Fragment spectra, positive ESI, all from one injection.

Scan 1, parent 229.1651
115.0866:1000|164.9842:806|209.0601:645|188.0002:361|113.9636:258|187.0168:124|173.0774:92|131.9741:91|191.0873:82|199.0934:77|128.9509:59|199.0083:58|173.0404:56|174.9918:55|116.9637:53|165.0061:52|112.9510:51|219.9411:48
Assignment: Composition C10H21N4O2+; not identified further. This scan alone may not settle the call. Much of the strong signal is not assigned to this ion. RT 6.1 min.

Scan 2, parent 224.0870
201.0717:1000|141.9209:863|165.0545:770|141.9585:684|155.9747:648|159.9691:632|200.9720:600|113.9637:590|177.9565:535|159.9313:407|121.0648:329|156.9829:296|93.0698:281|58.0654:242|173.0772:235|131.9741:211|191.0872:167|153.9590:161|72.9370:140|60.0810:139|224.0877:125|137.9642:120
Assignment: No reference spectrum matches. No confident formula. Small ions: 121.0648 C8H9O+, 93.0698 C7H9+, 58.0654 C3H8N+. RT 6.1 min.

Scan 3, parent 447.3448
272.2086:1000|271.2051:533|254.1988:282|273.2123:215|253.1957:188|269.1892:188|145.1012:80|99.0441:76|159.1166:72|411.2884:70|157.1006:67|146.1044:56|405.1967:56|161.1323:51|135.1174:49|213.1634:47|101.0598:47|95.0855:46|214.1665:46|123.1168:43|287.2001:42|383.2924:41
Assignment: Best ion formula, uncertain: C28H47O4+. This scan alone may not settle the call. Much of the strong signal is not assigned to this ion. RT 6.1 min.

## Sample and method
Organism or sample type: Ceratotherium simum
Mass spectrometer: Q Exactive
This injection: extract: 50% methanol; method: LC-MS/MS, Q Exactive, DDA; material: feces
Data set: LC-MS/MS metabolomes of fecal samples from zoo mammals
Keywords: Feces
